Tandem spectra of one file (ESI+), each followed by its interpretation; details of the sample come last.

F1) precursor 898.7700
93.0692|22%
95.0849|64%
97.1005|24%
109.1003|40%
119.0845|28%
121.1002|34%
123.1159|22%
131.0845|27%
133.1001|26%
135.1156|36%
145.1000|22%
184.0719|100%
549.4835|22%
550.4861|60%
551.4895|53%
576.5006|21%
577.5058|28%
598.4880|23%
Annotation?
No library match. No confident formula. Low-mass fragments fit 145.1000 C11H13+, 135.1156 C10H15+, 133.1001 C10H13+, 131.0845 C10H11+, 123.1159 C9H15+, 121.1002 C9H13+, 119.0845 C9H11+, 109.1003 C8H13+, 97.1005 C7H13+, 95.0849 C7H11+, 93.0692 C7H9+. Elutes at 65.9 min.

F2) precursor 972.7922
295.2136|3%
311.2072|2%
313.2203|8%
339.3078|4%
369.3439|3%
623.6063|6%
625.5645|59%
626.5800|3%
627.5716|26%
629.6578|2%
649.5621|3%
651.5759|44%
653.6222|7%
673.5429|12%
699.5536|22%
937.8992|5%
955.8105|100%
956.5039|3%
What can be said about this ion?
Tentative composition C63H106NO6+. This scan alone may not settle the call. Confidence 0.72. Elutes at 65.7 min.
Peak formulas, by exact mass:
  625.5645: C46H73+
  623.6063: C44H79O+

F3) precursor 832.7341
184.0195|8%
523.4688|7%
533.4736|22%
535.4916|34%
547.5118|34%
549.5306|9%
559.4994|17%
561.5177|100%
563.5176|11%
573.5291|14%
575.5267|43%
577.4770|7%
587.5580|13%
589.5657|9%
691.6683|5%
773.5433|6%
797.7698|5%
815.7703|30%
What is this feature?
Tentative composition C52H98NO6+. Confidence 0.56. Elutes at 65.8 min.
Peak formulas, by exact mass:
  691.6683: C49H87O+
  587.5580: C36H75O5+
  577.4770: C36H65O5+
  561.5177: C37H69O3+
  533.4736: C31H65O6+
  523.4688: C33H63O4+

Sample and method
Source: Homo sapiens
MS platform: LTQ Orbitrap Velos
Preparation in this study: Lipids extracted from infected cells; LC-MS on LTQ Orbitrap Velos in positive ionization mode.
Run details: time: 12 h post-infection; method: lipidomics, positive ionization, LTQ Orbitrap Velos; material: cells; strain: 2B4; dose: MOI 5; treatment: icSARS-CoV delta ORF6 mutant infection
Project: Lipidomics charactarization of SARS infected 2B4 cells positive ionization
